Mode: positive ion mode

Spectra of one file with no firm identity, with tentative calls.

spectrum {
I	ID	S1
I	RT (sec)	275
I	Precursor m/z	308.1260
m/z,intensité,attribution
308.126,100,C17H19NNaO3+ (precursor)
147.045,2,C9H7O2+ (piece *C=Cc1ccc2c(c1)OCO2)
225.091,1,C15H13O2+
}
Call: [M+Na]+ of C17H19NO3, probably Piperine, O=C(C=CC=Cc1ccc2c(c1)OCO2)N1CCCCC1. This ion alone may not settle the call.

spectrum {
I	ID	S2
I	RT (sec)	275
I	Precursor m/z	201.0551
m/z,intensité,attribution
201.055,100,C12H9O3+ (precursor)
131.975,35,
115.055,33,C9H7+
143.050,29,C10H7O+
171.044,22,C11H7O2+
115.980,18,
159.969,15,
173.060,6,C11H9O2+
159.044,5,C10H7O2+
132.970,5,
177.980,5,
149.985,4,
128.951,4,
116.975,3,
144.053,2,
116.058,2,
160.965,2,
145.102,1,
133.990,1,
113.964,1,
}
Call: The ion is C12H9O3+.

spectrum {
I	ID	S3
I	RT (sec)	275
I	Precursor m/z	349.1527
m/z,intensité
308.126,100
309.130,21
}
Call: Tentative formulas, best first: C19H20F3N2O+, score 0.46.

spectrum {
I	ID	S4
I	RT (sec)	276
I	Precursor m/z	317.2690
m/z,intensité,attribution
97.101,100,C7H13+
83.086,93,C6H11+
69.070,92,C5H9+
81.070,73,C6H9+
95.086,69,C7H11+
245.227,59,C18H29+
111.117,50,C8H15+
109.102,49,C8H13+
263.237,48,C18H31O+
113.060,44,C6H9O2+
133.102,41,C10H13+
67.055,40,C5H7+
121.102,37,C9H13+
57.070,37,C4H9+
55.055,34,C4H7+
147.117,33,C11H15+
161.133,32,C12H17+
135.117,31,C10H15+
107.086,31,C8H11+
119.086,29,C9H11+
93.070,28,C7H9+
149.133,27,C11H17+
}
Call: [M+H]+ of C18H36O4; probably 9,10-Dihydroxystearic acid, CCCCCCCCC(O)C(O)CCCCCCCC(=O)O or a near isomer.

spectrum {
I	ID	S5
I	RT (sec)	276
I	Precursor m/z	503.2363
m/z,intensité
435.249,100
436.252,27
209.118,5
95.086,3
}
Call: Tentative formulas, best first: C30H35N2O3S+, score 0.13.

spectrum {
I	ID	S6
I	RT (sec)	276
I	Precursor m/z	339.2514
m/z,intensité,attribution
339.251,100,C18H36NaO4+ (precursor)
147.045,4,
95.086,4,C7H11+
81.070,3,C6H9+
255.102,3,
177.055,3,
321.259,2,
121.101,2,C9H13+
109.102,2,C8H13+
93.070,1,C7H9+
119.086,1,C9H11+
165.019,1,
107.086,1,C8H11+
69.070,1,C5H9+
135.117,1,C10H15+
285.076,1,
223.076,1,
131.050,1,
149.097,1,C10H13O+
256.105,1,
}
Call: The ion is C18H36NaO4+. Likely class: Fatty Acyls. This ion alone may not settle the call.

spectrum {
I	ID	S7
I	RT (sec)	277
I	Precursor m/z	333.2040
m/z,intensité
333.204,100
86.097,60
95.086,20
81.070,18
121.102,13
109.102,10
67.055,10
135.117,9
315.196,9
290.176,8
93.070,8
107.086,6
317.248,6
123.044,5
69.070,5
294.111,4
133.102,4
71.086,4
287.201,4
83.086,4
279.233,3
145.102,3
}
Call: Low-mass fragments fit 135.117 C10H15+, 133.102 C10H13+, 123.044 C7H7O2+, 121.102 C9H13+, 109.102 C8H13+, 107.086 C8H11+, 95.086 C7H11+, 93.070 C7H9+, 86.097 C5H12N+, 83.086 C6H11+, 81.070 C6H9+, 71.086 C5H11+, 69.070 C5H9+, 67.055 C5H7+.

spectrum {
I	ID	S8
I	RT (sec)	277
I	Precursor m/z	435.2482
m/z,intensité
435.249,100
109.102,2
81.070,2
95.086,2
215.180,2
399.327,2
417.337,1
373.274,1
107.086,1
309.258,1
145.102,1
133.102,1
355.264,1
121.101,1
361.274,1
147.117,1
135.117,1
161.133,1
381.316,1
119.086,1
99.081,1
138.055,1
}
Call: Low-mass fragments fit 161.133 C12H17+, 147.117 C11H15+, 145.102 C11H13+, 138.055 C7H8NO2+, 135.117 C10H15+, 133.102 C10H13+, 121.101 C9H13+, 119.086 C9H11+, 109.102 C8H13+, 107.086 C8H11+, 99.081 C6H11O+, 95.086 C7H11+, 81.070 C6H9+.

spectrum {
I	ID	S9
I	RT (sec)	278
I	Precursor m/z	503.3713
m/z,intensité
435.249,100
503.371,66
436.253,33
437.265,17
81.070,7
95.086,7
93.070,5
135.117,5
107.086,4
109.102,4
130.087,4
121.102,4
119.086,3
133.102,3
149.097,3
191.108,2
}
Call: Low-mass fragments fit 135.117 C10H15+, 95.086 C7H11+, 93.070 C7H9+, 81.070 C6H9+.

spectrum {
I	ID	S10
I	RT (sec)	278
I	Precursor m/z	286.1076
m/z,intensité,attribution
268.097,100,C16H14NO3+
286.108,23,C16H16NO4+ (precursor)
269.101,19,
}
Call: [M+H]+ of C16H15NO4, probably Coumarin 343, O=C(O)c1cc2cc3c4c(c2oc1=O)CCCN4CCC3.
Ranked candidates for C16H15NO4 [M+H]+: Coumarin 343, O=C(O)c1cc2cc3c4c(c2oc1=O)CCCN4CCC3 (0.82); not listed (0.18)

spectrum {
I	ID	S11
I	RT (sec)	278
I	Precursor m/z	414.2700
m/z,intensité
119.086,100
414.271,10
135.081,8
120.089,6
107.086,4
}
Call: Tentative formulas, best first: C18H40NO9+, score 0.70. Top candidate: [M+NH4]+ of C18H36O9. If C18H40NO9+: fragment formulas: 135.081 C9H11O+, 119.086 C9H11+, 107.086 C8H11+.

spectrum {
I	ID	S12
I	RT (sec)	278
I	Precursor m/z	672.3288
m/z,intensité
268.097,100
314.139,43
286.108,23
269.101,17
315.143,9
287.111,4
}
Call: Tentative formulas, best first: C38H46N3O8+, score 0.12.

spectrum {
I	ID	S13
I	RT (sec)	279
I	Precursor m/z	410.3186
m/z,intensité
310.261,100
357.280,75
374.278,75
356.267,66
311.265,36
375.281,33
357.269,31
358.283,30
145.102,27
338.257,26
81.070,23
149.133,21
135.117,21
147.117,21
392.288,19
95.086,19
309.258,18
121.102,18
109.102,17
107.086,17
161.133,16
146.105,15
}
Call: Low-mass fragments fit 161.133 C12H17+, 149.133 C11H17+, 147.117 C11H15+, 145.102 C11H13+, 135.117 C10H15+, 121.102 C9H13+, 109.102 C8H13+, 107.086 C8H11+, 95.086 C7H11+, 81.070 C6H9+.

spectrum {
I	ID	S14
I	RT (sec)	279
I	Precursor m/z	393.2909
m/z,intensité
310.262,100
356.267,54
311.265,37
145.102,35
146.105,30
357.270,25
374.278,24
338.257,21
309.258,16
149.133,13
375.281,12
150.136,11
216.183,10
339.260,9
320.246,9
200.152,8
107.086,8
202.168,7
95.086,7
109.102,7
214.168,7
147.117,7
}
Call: Mass differences fit H2O to 375.281. Low-mass fragments fit 149.133 C11H17+, 147.117 C11H15+, 145.102 C11H13+, 109.102 C8H13+, 107.086 C8H11+, 95.086 C7H11+.

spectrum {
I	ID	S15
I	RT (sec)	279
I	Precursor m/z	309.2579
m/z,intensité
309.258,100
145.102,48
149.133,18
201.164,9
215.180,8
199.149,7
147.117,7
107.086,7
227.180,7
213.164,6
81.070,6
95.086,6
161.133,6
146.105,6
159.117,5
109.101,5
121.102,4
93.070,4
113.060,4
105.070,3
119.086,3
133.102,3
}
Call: Tentative formulas, best first: C23H33+, score 0.80. If C23H33+: assigned ions: 227.180 C17H23+, 215.180 C16H23+, 213.164 C16H21+, 201.164 C15H21+, 199.149 C15H19+, 161.133 C12H17+, 159.117 C12H15+, 149.133 C11H17+, 147.117 C11H15+, 145.102 C11H13+, 133.102 C10H13+, 121.102 C9H13+, 119.086 C9H11+, 109.101 C8H13+, 107.086 C8H11+, 105.070 C8H9+, 95.086 C7H11+, 93.070 C7H9+, 81.070 C6H9+.

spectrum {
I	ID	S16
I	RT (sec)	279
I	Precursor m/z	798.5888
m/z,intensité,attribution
391.285,100,C24H39O4+
373.274,79,C24H37O3+
309.258,63,C23H33+
355.264,53,C24H35O2+
392.288,26,
374.278,20,
337.253,17,C24H33O+
310.261,15,
145.102,14,C11H13+
356.267,13,
149.133,5,C11H17+
215.180,5,C16H23+
319.243,5,C24H31+
338.256,4,
245.154,3,
201.164,3,
327.269,2,
255.175,2,
199.149,2,
213.164,2,
147.117,2,
393.291,2,
}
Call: Tentatively 12-Ketolithocholic acid, CC(CCC(=O)O)C1CCC2C3CCC4CC(O)CCC4(C)C3CC(=O)C12C (C24H38O4, [2M+NH4]+). This ion alone may not settle the call.

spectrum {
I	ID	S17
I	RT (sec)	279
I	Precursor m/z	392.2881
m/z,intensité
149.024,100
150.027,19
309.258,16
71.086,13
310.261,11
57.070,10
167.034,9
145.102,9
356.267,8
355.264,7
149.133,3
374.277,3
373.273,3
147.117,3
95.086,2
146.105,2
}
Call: Tentatively 12-Ketolithocholic acid, CC(CCC(=O)O)C1CCC2C3CCC4CC(O)CCC4(C)C3CC(=O)C12C (C24H38O4, [M+H]+). Likely class: Steroids and steroid derivatives. What was isolated is the M+1 isotope of that ion.

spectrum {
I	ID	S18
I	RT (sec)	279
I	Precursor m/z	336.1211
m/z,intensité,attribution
336.121,100,C18H19NNaO4+ (precursor)
308.090,3,C16H15NNaO4+
309.094,1,
}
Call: C18H19NNaO4+; most likely C18H19NO4 as [M+Na]+. No structure assigned.
Ranked candidates for C18H19NO4 [M+Na]+: Coumarin 314, CCOC(=O)c1cc2cc3c4c(c2oc1=O)CCCN4CCC3 (0.22); not listed (0.78)

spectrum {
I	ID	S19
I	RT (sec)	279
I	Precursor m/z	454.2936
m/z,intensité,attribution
413.267,100,C19H42O7P+
414.270,29,
415.273,3,
}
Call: Ion formula probably C21H45NO7P+.

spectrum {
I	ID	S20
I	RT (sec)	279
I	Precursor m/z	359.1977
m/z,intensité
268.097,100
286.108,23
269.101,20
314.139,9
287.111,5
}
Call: The ion is C20H27N2O4+. Some main peaks are unassigned, so the spectrum may be mixed.

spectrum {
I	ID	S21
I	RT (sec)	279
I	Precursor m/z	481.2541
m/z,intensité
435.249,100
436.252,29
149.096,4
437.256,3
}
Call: Mass differences fit CH2O2 to 435.249. Tentative formulas, best first: C24H37N2O8+, score 0.38.

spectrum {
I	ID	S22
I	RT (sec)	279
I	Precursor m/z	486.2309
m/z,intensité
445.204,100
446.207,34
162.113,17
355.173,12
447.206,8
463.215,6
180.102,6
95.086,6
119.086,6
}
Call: Low-mass fragments fit 162.113 C7H16NO3+, 119.086 C9H11+, 95.086 C7H11+.
